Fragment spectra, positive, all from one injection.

{"spectrum_id": "F1", "pepmass": 461.2226, "precursor_charge": "1+", "peaks": {"70.066": [24.50, "C4H8N+"],"72.081": [98.00, "C4H10N+"],"74.060": [9.99, "C3H8NO+"],"84.045": [25.68, "C4H6NO+"],"86.097": [100.00, "C5H12N+"],"102.055": [29.37, "C4H8NO2+"],"110.071": [9.59, "C5H8N3+"],"129.066": [10.44, "C5H9N2O2+"],"129.102": [13.45, "C6H13N2O+"],"132.102": [22.78, "C6H14NO2+"],"148.060": [9.39, "C5H10NO4+"],"155.081": [15.41, "C7H11N2O2+"],"173.093": [37.94, "C7H13N2O3+"],"187.107": [10.46, "C8H15N2O3+"],"187.144": [13.17, "C9H19N2O2+"],"197.129": [22.99, "C10H17N2O2+"],"201.087": [37.40, "C8H13N2O4+"],"201.123": [17.21, "C9H17N2O3+"],"215.140": [11.21, "C10H19N2O3+"],"217.082": [22.38, "C8H13N2O5+"],"243.134": [43.95, "C11H19N2O4+"],"245.077": [34.72, "C9H13N2O6+"]}}
-> Likely formula C19H32N4O9 ([M+H]+, ion C19H33N4O9+). Likely class: Polypeptides. This scan alone may not settle the call. Retention 86 s.

{"spectrum_id": "F2", "pepmass": 403.2150, "precursor_charge": "1+", "peaks": {"70.065": [14.71, "C4H8N+"],"72.081": [100.00, "C4H10N+"],"86.097": [81.25, "C5H12N+"],"102.055": [8.67, "C4H8NO2+"],"129.102": [18.36, "C6H13N2O+"],"132.102": [7.48, "C6H14NO2+"],"141.102": [5.11, "C7H13N2O+"],"143.081": [5.83, "C6H11N2O2+"],"143.118": [15.78, "C7H15N2O+"],"157.097": [12.17, "C7H13N2O2+"],"157.134": [5.25, "C8H17N2O+"],"169.097": [6.33, "C8H13N2O2+"],"171.113": [21.26, "C8H15N2O2+"],"173.092": [10.84, "C7H13N2O3+"],"186.124": [38.94, "C8H16N3O2+"],"189.124": [7.12, "C8H17N2O3+"],"201.087": [10.42, "C8H13N2O4+"],"203.139": [7.50, "C9H19N2O3+"],"214.119": [16.76, "C9H16N3O3+"],"233.114": [14.53, "C9H17N2O5+"],"233.150": [5.51, "C10H21N2O4+"],"270.181": [5.21, "C13H24N3O3+"]}}
-> Best ion formula, uncertain: C17H31N4O7+. Retention 87 s.

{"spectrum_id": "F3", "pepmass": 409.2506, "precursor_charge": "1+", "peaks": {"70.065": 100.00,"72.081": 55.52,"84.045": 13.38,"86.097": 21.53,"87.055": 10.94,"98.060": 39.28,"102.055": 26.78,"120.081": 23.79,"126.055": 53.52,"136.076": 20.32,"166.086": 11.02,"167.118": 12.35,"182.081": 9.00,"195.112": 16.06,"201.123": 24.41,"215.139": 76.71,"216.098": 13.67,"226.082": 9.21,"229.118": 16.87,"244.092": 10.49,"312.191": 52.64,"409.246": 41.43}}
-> Low-mass fragments fit 102.055 C4H8NO2+, 87.055 C3H7N2O+, 86.097 C5H12N+, 84.045 C4H6NO+, 72.081 C4H10N+, 70.065 C4H8N+. Often a marker: 86.097 (leucine or isoleucine immonium), 70.065 (proline immonium); isomers are possible. Candidate ion formulas, none certain: C22H37N2O3S+ (90% of fragment height). Retention 87 s.

{"spectrum_id": "F4", "pepmass": 433.2264, "precursor_charge": "1+", "peaks": {"70.065": [37.33, "C4H8N+"],"72.081": [67.24, "C4H10N+"],"74.060": [28.66, "C3H8NO+"],"84.045": [20.28, "C4H6NO+"],"84.081": [16.22, "C5H10N+"],"86.096": [100.00, "C5H12N+"],"88.039": [18.80, "C3H6NO2+"],"102.055": [19.53, "C4H8NO2+"],"110.072": [26.17, "C5H8N3+"],"116.071": [16.58, "C5H10NO2+"],"122.071": [16.92, "C6H8N3+"],"132.102": [19.25, "C6H14NO2+"],"173.092": [18.02, "C7H13N2O3+"],"173.129": [20.73, "C8H17N2O2+"],"187.107": [19.26, "C8H15N2O3+"],"187.144": [37.92, "C9H19N2O2+"],"203.103": [21.42, "C8H15N2O4+"],"215.103": [12.36, "C9H15N2O4+"],"215.139": [26.90, "C10H19N2O3+"],"219.134": [21.44, "C9H19N2O4+"],"231.098": [25.07, "C9H15N2O5+"],"233.149": [16.63, "C10H21N2O4+"]}}
-> Likely formula C18H32N4O8 ([M+H]+, ion C18H33N4O8+). Likely class: Polypeptides. This scan alone may not settle the call. Retention 87 s.

{"spectrum_id": "F5", "pepmass": 330.2021, "precursor_charge": "1+", "peaks": {"60.045": [6.99, "C2H6NO+"],"70.065": [100.00, "C4H8N+"],"72.081": [31.81, "C4H10N+"],"74.060": [17.03, "C3H8NO+"],"84.045": [10.64, "C4H6NO+"],"84.081": [36.52, "C5H10N+"],"86.097": [48.29, "C5H12N+"],"101.071": [6.00, "C4H9N2O+"],"110.071": [13.13, "C5H8N3+"],"116.071": [27.71, "C5H10NO2+"],"120.081": 16.54,"129.102": [14.03, "C6H13N2O+"],"130.086": [29.00, "C6H12NO2+"],"171.113": [22.19, "C8H15N2O2+"],"173.128": [7.95, "C8H17N2O2+"],"177.102": [5.83, "C10H13N2O+"],"187.144": [24.04, "C9H19N2O2+"],"199.108": [20.37, "C9H15N2O3+"],"215.140": [6.43, "C10H19N2O3+"],"229.155": [63.38, "C11H21N2O3+"],"230.158": 7.46,"330.202": [22.34, "C15H28N3O5+ precursor"]}}
-> Likely formula C15H27N3O5 ([M+H]+, ion C15H28N3O5+). Likely class: Carboxylic acids and derivatives. Retention 88 s.
Candidates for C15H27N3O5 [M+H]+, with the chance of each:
  Thr-Ile-Pro, CCC(C)C(NC(=O)C(N)C(C)O)C(=O)N1CCCC1C(=O)O: 0.18
  Thr-Pro-Ile, CCC(C)C(NC(=O)C1CCCN1C(=O)C(N)C(C)O)C(=O)O: 0.04
  none of these: 0.78

{"spectrum_id": "F6", "pepmass": 374.2290, "precursor_charge": "1+", "peaks": {"70.065": 3.25,"72.081": [5.91, "C4H10N+"],"84.044": 2.12,"84.081": [4.39, "C5H10N+"],"86.097": [100.00, "C5H12N+"],"87.100": 4.73,"129.102": [5.97, "C6H13N2O+"],"130.050": 2.28,"148.060": [11.40, "C5H10NO4+"],"173.128": 2.18,"199.180": [37.18, "C11H23N2O+"],"200.184": 5.11,"227.176": [17.44, "C12H23N2O2+"],"228.179": 2.29,"261.144": [10.99, "C11H21N2O5+"]}}
-> Tentatively Ile-Ile-Glu, CCC(C)C(N)C(=O)NC(C(=O)NC(CCC(=O)O)C(=O)O)C(C)CC or a related isomer (C17H31N3O6, [M+H]+). Retention 88 s.
Candidates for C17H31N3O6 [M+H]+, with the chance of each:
  Ile-Ile-Glu, CCC(C)C(N)C(=O)NC(C(=O)NC(CCC(=O)O)C(=O)O)C(C)CC: 0.17
  Leu-Leu-Glu, CC(C)CC(N)C(=O)NC(CC(C)C)C(=O)NC(CCC(=O)O)C(=O)O: 0.10
  Ile-Leu-Glu, CCC(C)C(N)C(=O)NC(CC(C)C)C(=O)NC(CCC(=O)O)C(=O)O: 0.07
  Leu-Ile-Glu, CCC(C)C(NC(=O)C(N)CC(C)C)C(=O)NC(CCC(=O)O)C(=O)O: 0.05
  none of these: 0.61

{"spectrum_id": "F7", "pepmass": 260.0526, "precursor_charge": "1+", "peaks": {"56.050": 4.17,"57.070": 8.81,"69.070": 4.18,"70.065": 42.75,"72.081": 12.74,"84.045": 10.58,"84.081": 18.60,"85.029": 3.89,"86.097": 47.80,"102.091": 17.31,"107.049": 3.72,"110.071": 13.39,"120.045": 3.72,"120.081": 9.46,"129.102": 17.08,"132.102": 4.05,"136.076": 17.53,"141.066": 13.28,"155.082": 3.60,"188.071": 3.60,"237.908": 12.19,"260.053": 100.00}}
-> Ion formula C11H11NNaO5+; adduct and structure open. This ion alone may not settle the call. Retention 88 s.

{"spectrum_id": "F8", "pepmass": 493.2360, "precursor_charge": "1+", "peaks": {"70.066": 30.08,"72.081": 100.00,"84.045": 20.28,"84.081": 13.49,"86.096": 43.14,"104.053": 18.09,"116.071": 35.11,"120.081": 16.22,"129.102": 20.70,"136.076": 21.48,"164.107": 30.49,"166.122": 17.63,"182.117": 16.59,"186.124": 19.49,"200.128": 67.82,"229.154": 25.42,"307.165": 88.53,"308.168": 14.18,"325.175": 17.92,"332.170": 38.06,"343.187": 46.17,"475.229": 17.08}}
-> Low-mass fragments fit 164.107 C10H14NO+, 116.071 C5H10NO2+, 86.096 C5H12N+, 84.081 C5H10N+, 84.045 C4H6NO+, 72.081 C4H10N+, 70.066 C4H8N+. Often a marker: 86.096 (leucine or isoleucine immonium), 84.045 (glutamate or glutamine fragment), 70.066 (proline immonium); isomers are possible. Candidate ion formulas, none certain: C25H37N2O6S+ (91% of fragment height). Retention 89 s.

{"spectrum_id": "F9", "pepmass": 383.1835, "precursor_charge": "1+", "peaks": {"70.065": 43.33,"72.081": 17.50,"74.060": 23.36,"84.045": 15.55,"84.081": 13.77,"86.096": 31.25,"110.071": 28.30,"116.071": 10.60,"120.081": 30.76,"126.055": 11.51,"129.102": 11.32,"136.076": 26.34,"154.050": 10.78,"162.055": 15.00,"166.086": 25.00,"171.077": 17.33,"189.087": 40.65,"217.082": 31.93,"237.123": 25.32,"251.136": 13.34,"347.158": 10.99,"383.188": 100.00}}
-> Low-mass fragments fit 116.071 C5H10NO2+, 86.096 C5H12N+, 84.081 C5H10N+, 84.045 C4H6NO+, 74.060 C3H8NO+, 72.081 C4H10N+, 70.065 C4H8N+. Often a marker: 86.096 (leucine or isoleucine immonium), 84.081 (lysine or pipecolate immonium), 84.045 (glutamate or glutamine fragment); isomers are possible. Retention 89 s.

{"spectrum_id": "F10", "pepmass": 334.1790, "precursor_charge": "1+", "peaks": {"56.050": [15.58, "C3H6N+"],"61.011": [6.50, "C2H5S+"],"70.066": [11.79, "C4H8N+"],"72.081": [9.55, "C4H10N+"],"84.044": 3.97,"84.081": [6.76, "C5H10N+"],"86.097": [52.83, "C5H12N+"],"104.053": [51.37, "C4H10NS+"],"110.071": [6.22, "C5H8N3+"],"116.070": [4.42, "C5H10NO2+"],"120.081": 4.30,"130.086": 3.74,"136.076": 3.85,"143.118": 3.92,"169.133": [9.40, "C9H17N2O+"],"172.116": [50.39, "C9H18NS+"],"173.130": 5.58,"203.139": [16.37, "C9H19N2O3+"],"217.137": [100.00, "C10H21N2OS+"],"218.140": 12.48,"245.132": [27.39, "C11H21N2O2S+"],"246.134": 4.86}}
-> Tentatively Met-Leu-Ala, CSCCC(N)C(=O)NC(CC(C)C)C(=O)NC(C)C(=O)O or a related isomer (C14H27N3O4S, [M+H]+). Retention 89 s.
Candidates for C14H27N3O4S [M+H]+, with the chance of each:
  Met-Leu-Ala, CSCCC(N)C(=O)NC(CC(C)C)C(=O)NC(C)C(=O)O: 0.14
  Met-Ile-Ala, CCC(C)C(NC(=O)C(N)CCSC)C(=O)NC(C)C(=O)O: 0.09
  none of these: 0.77

{"spectrum_id": "F11", "pepmass": 605.2774, "precursor_charge": "1+", "peaks": {"60.045": [31.93, "C2H6NO+"],"70.065": [25.34, "C4H8N+"],"72.081": [42.43, "C4H10N+"],"84.044": [76.76, "C4H6NO+"],"86.097": [69.34, "C5H12N+"],"101.071": [26.00, "C4H9N2O+"],"102.055": [66.16, "C4H8NO2+"],"126.055": [28.81, "C6H8NO2+"],"129.066": [56.45, "C5H9N2O2+"],"132.102": [31.45, "C6H14NO2+"],"147.076": [31.37, "C5H11N2O3+"],"154.050": [30.81, "C7H8NO3+"],"171.076": [29.88, "C7H11N2O3+"],"189.087": 95.02,"197.128": [35.79, "C10H17N2O2+"],"217.083": 100.00,"240.098": [73.14, "C10H14N3O4+"],"241.082": 24.45,"242.150": [74.46, "C11H20N3O3+"],"243.134": 60.21,"258.108": [30.79, "C10H16N3O5+"],"260.160": [41.55, "C11H22N3O4+"]}}
-> Likely formula C24H40N6O12 ([M+H]+, ion C24H41N6O12+). This scan alone may not settle the call. Retention 89 s.

{"spectrum_id": "F12", "pepmass": 516.2787, "precursor_charge": "1+", "peaks": {"70.065": [51.86, "C4H8N+"],"72.081": [58.25, "C4H10N+"],"84.045": [7.89, "C4H6NO+"],"86.097": [54.25, "C5H12N+"],"87.055": [24.63, "C3H7N2O+"],"110.071": [9.61, "C5H8N3+"],"112.087": [6.98, "C5H10N3+"],"116.071": [7.92, "C5H10NO2+"],"129.102": [9.79, "C6H13N2O+"],"173.092": [15.32, "C7H13N2O3+"],"184.072": [22.60, "C7H10N3O3+"],"186.124": [11.44, "C8H16N3O2+"],"187.071": 7.87,"187.108": [30.35, "C8H15N2O3+"],"195.040": [9.69, "C8H7N2O4+"],"212.067": 36.28,"214.118": [10.05, "C9H16N3O3+"],"229.093": 100.00,"300.164": 7.60,"311.134": [7.43, "C13H19N4O5+"],"328.161": [68.90, "C13H22N5O5+"],"329.163": 10.41}}
-> Likely formula C21H37N7O8 ([M+H]+, ion C21H38N7O8+). This scan alone may not settle the call. Retention 90 s.

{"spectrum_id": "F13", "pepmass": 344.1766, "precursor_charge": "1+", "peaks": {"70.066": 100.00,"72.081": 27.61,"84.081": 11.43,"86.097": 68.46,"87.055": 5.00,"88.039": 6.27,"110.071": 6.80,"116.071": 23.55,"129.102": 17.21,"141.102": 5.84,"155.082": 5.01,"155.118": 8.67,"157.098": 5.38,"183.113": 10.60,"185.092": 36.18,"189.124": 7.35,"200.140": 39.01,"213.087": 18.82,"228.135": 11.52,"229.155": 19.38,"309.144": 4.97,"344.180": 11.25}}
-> Low-mass fragments fit 116.071 C5H10NO2+, 88.039 C3H6NO2+, 86.097 C5H12N+, 84.081 C5H10N+, 72.081 C4H10N+, 70.066 C4H8N+. Often a marker: 86.097 (leucine or isoleucine immonium), 70.066 (proline immonium); isomers are possible. Retention 90 s.

{"spectrum_id": "F14", "pepmass": 316.1888, "precursor_charge": "1+", "peaks": {"70.065": [54.64, "C4H8N+"],"72.081": [10.19, "C4H10N+"],"84.045": [5.42, "C4H6NO+"],"84.081": [8.98, "C5H10N+"],"86.097": [88.62, "C5H12N+"],"87.055": [4.83, "C3H7N2O+"],"110.071": [5.25, "C5H8N3+"],"116.071": [100.00, "C5H10NO2+"],"117.074": 4.74,"129.102": [5.14, "C6H13N2O+"],"134.096": [27.12, "C9H12N+"],"149.060": [21.66, "C9H9O2+"],"157.097": [6.57, "C7H13N2O2+"],"173.128": [52.73, "C8H17N2O2+"],"174.131": 4.78,"185.092": [6.29, "C8H13N2O3+"],"199.180": [22.12, "C11H23N2O+"],"201.124": [9.44, "C9H17N2O3+"],"203.139": [6.17, "C9H19N2O3+"],"227.175": [8.42, "C12H23N2O2+"],"272.172": 6.26,"299.102": 5.27}}
-> Tentatively Ser-Leu-Pro, CC(C)CC(NC(=O)C(N)CO)C(=O)N1CCCC1C(=O)O or a related isomer (C14H25N3O5, [M+H]+). Likely class: Carboxylic acids and derivatives. Retention 91 s.
Candidates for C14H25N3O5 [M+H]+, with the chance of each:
  Ser-Ile-Pro, CCC(C)C(NC(=O)C(N)CO)C(=O)N1CCCC1C(=O)O: 0.17
  Ser-Leu-Pro, CC(C)CC(NC(=O)C(N)CO)C(=O)N1CCCC1C(=O)O: 0.05
  Ile-Ser-Pro, CCC(C)C(N)C(=O)NC(CO)C(=O)N1CCCC1C(=O)O: 0.05
  none of these: 0.73

{"spectrum_id": "F15", "pepmass": 319.1397, "precursor_charge": "1+", "peaks": {"70.065": [30.52, "C4H8N+"],"72.081": [19.29, "C4H10N+"],"84.081": [15.01, "C5H10N+"],"86.097": [41.63, "C5H12N+"],"87.056": [14.83, "C3H7N2O+"],"110.071": [13.62, "C5H8N3+"],"116.071": [16.83, "C5H10NO2+"],"120.081": 11.51,"130.065": [53.66, "C9H8N+"],"132.081": [15.98, "C9H10N+"],"146.060": [19.31, "C9H8NO+"],"157.134": 10.72,"159.092": [14.45, "C10H11N2+"],"170.060": [22.39, "C11H8NO+"],"188.071": [100.00, "C11H10NO2+"],"189.074": 15.55,"205.097": [16.22, "C11H13N2O2+"],"243.076": [22.35, "C13H11N2O3+"],"260.102": [12.85, "C13H14N3O3+"],"285.085": 32.76,"302.113": [31.10, "C15H16N3O4+"],"319.137": [12.50, "C15H19N4O4+ precursor"]}}
-> [M+H]+ of C15H18N4O4; probably Asn-Trp, NC(=O)CC(N)C(=O)NC(Cc1c[nH]c2ccccc12)C(=O)O or a near isomer. Likely class: Carboxylic acids and derivatives. Retention 91 s.
Candidates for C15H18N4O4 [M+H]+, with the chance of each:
  Asn-Trp, NC(=O)CC(N)C(=O)NC(Cc1c[nH]c2ccccc12)C(=O)O: 0.73
  none of these: 0.27

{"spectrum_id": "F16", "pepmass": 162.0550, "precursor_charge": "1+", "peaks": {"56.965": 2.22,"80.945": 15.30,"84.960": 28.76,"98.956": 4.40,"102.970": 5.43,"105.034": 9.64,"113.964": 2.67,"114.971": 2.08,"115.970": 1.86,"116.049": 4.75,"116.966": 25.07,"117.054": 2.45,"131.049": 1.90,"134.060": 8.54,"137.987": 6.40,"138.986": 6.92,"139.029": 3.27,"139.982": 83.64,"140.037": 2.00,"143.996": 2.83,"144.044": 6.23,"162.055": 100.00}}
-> Ion formula C9H8NO2+; adduct and structure open. May be an in-source fragment. Much of the strong signal is not assigned to this ion. Retention 91 s.

{"spectrum_id": "F17", "pepmass": 378.2042, "precursor_charge": "1+", "peaks": {"70.065": [61.43, "C4H8N+"],"72.081": [43.46, "C4H10N+"],"74.060": [8.33, "C3H8NO+"],"84.081": [15.52, "C5H10N+"],"86.097": [43.48, "C5H12N+"],"100.075": [8.42, "C5H10NO+"],"110.071": [19.73, "C5H8N3+"],"116.071": [89.36, "C5H10NO2+"],"120.081": 24.72,"123.053": 7.59,"129.102": [8.05, "C6H13N2O+"],"136.076": [100.00, "C8H10NO+"],"140.068": 8.61,"147.044": [8.27, "C9H7O2+"],"169.058": 8.24,"169.134": [17.54, "C9H17N2O+"],"235.144": [21.36, "C13H19N2O2+"],"246.113": [12.36, "C14H16NO3+"],"263.139": [49.46, "C14H19N2O3+"],"264.140": 7.53,"279.133": [23.69, "C14H19N2O4+"],"282.142": 22.55}}
-> Tentatively Tyr-Val-Pro, CC(C)C(NC(=O)C(N)Cc1ccc(O)cc1)C(=O)N1CCCC1C(=O)O or a related isomer (C19H27N3O5, [M+H]+). Likely class: Carboxylic acids and derivatives. This scan alone may not settle the call. Retention 92 s.
Candidates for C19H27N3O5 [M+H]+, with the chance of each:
  Val-Tyr-Pro, CC(C)C(N)C(=O)NC(Cc1ccc(O)cc1)C(=O)N1CCCC1C(=O)O: 0.22
  Tyr-Val-Pro, CC(C)C(NC(=O)C(N)Cc1ccc(O)cc1)C(=O)N1CCCC1C(=O)O: 0.16
  none of these: 0.62

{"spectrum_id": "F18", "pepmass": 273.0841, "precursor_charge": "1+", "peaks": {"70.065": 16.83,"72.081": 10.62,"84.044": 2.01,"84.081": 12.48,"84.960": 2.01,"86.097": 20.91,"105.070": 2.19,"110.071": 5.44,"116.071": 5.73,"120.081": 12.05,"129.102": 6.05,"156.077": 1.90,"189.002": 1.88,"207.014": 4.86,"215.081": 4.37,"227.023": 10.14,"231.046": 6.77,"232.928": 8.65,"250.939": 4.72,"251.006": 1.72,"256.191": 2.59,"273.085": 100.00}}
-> Low-mass fragments fit 116.071 C5H10NO2+, 105.070 C8H9+, 86.097 C5H12N+, 84.081 C5H10N+, 84.044 C4H6NO+, 72.081 C4H10N+, 70.065 C4H8N+. Often a marker: 86.097 (leucine or isoleucine immonium), 84.081 (lysine or pipecolate immonium), 70.065 (proline immonium); isomers are possible. Retention 92 s.

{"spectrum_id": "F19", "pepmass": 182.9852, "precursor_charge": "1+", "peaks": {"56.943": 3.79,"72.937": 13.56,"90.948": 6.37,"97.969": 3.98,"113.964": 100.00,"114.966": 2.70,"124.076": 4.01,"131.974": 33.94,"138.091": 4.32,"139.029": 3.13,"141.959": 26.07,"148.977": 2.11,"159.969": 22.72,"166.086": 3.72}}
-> Likely inorganic or metal-containing ion. Retention 93 s.

{"spectrum_id": "F20", "pepmass": 346.2338, "precursor_charge": "1+", "peaks": {"70.065": [6.58, "C4H8N+"],"72.081": [4.64, "C4H10N+"],"86.097": [100.00, "C5H12N+"],"87.100": 4.70,"116.071": 3.22,"120.066": 2.58,"140.068": 14.79,"199.180": [35.64, "C11H23N2O+"],"200.184": 4.74,"215.139": [6.73, "C10H19N2O3+"],"227.176": [15.16, "C12H23N2O2+"],"228.179": 2.69,"233.150": [4.82, "C10H21N2O4+"],"328.223": 2.99}}
-> Tentatively Leu-Leu-Thr, CC(C)CC(N)C(=O)NC(CC(C)C)C(=O)NC(C(=O)O)C(C)O or a related isomer (C16H31N3O5, [M+H]+). Likely class: Polypeptides. Retention 93 s.

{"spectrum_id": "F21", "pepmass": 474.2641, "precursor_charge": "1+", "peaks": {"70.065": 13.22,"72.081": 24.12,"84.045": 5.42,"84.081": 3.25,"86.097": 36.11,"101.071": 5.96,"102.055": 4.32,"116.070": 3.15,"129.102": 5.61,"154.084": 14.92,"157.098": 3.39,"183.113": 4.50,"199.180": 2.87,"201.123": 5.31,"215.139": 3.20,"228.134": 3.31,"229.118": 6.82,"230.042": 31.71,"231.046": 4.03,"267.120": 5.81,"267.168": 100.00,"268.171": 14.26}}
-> Low-mass fragments fit 101.071 C4H9N2O+, 86.097 C5H12N+, 84.045 C4H6NO+, 72.081 C4H10N+, 70.065 C4H8N+. Often a marker: 86.097 (leucine or isoleucine immonium); isomers are possible. Retention 93 s.

{"spectrum_id": "F22", "pepmass": 352.1861, "precursor_charge": "1+", "peaks": {"70.065": [54.30, "C4H8N+"],"72.081": [52.39, "C4H10N+"],"84.045": [12.74, "C4H6NO+"],"84.081": [51.71, "C5H10N+"],"86.097": [51.07, "C5H12N+"],"110.071": [23.62, "C5H8N3+"],"116.070": [14.23, "C5H10NO2+"],"120.081": 37.67,"129.102": [13.11, "C6H13N2O+"],"130.086": [23.71, "C6H12NO2+"],"136.076": [100.00, "C8H10NO+"],"138.052": 19.93,"162.055": [37.35, "C9H8NO2+"],"166.086": [17.96, "C9H12NO2+"],"171.149": [12.15, "C9H19N2O+"],"204.138": [12.95, "C13H18NO+"],"207.112": [52.83, "C11H15N2O2+"],"211.105": 23.06,"222.149": [28.91, "C13H20NO2+"],"255.132": 25.20,"308.157": 22.80,"352.185": [92.33, "C17H26N3O5+ precursor"]}}
-> Tentatively Ala-Tyr-Val, CC(N)C(=O)NC(Cc1ccc(O)cc1)C(=O)NC(C(=O)O)C(C)C or a related isomer (C17H25N3O5, [M+H]+). Retention 93 s.

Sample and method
Organism: Mus musculus
Mass spectrometer: Q Exactive
Sample: strain: C57BL/6N; method: C18 UHPLC, Q Exactive, positive mode; material: feces
Study: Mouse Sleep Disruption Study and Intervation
